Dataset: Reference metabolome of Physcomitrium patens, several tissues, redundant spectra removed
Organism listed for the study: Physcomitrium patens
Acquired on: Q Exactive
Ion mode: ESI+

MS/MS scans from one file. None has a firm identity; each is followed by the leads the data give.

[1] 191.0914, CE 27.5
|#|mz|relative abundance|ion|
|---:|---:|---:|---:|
|1|56.9656|20.40||
|2|69.0343|19.20|C4H5O+|
|3|72.0818|10.80||
|4|72.9754|9.00||
|5|87.0446|100.00|C4H7O2+|
|6|91.0545|22.50|C7H7+|
|7|105.0551|13.00|C4H9O3+ (C4H6O2 lost)|
|8|105.0706|14.29||
|9|109.0650|16.00|C7H9O+ (CH6O4 lost)|
|10|121.1011|11.00||
|11|124.9739|10.30||
|12|128.0721|11.90||
|13|131.0861|27.49||
|14|133.1015|24.30||
|15|135.0819|12.20||
|16|148.8407|11.60||
|17|173.1330|14.90||
ID: Ion C8H15O5+, likely [M+H]+ of C8H14O5; structure open.

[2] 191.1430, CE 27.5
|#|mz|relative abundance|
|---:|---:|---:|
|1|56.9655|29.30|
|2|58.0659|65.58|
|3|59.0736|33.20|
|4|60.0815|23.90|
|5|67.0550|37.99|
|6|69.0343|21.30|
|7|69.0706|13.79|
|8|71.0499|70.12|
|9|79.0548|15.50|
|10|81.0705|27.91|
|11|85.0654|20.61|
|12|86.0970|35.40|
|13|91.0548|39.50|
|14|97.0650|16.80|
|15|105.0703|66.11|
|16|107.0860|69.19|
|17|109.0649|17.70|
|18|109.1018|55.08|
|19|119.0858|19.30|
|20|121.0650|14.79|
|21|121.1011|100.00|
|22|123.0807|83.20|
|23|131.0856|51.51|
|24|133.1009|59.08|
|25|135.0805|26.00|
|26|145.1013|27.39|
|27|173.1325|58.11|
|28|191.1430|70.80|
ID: Losses from the precursor: H2O to 173.1325, C2H6O to 145.1013, C4H8 to 135.0805, C5H8 to 123.0807. Low-mass fragments fit 173.1325 C13H17+, 145.1013 C11H13+, 135.0805 C9H11O+, 131.0856 C10H11+, 123.0807 C8H11O+, 121.1011 C9H13+, 121.0650 C8H9O+, 119.0858 C9H11+, 109.1018 C8H13+, 109.0649 C7H9O+, 107.0860 C8H11+, 105.0703 C8H9+, 97.0650 C6H9O+, 91.0548 C7H7+, 85.0654 C5H9O+, 81.0705 C6H9+, 79.0548 C6H7+. Possible markers: 91.0548 (benzyl or tropylium).

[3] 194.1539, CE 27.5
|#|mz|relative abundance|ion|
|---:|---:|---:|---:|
|1|56.9654|7.60||
|2|57.0342|2.00||
|3|69.0704|2.00||
|4|80.0501|1.90||
|5|84.0451|2.10|C4H6NO+|
|6|87.0445|4.60||
|7|91.0553|2.00||
|8|93.0579|8.40|C6H7N+•|
|9|94.0657|4.50|C6H8N+|
|10|98.9759|2.40||
|11|108.0446|4.40|C6H6NO+ (C6H14 lost)|
|12|120.0810|2.50|C8H10N+ (C4H10O lost)|
|13|121.0649|3.20|C8H9O+ (C4H11N lost)|
|14|134.0600|2.20||
|15|136.0757|4.20|C8H10NO+ (C4H10 lost)|
|16|137.0837|2.50||
|17|139.0173|1.80||
|18|140.0017|2.20||
|19|148.0758|2.70||
|20|150.1277|51.42|C10H16N+ (C2H4O lost)|
|21|152.0711|2.00||
|22|166.0858|3.30||
|23|176.0707|2.90||
|24|181.0284|3.10||
|25|194.1539|100.00|C12H20NO+ (precursor)|
ID: Ion C12H20NO+, likely [M+H]+ of C12H19NO; structure open.
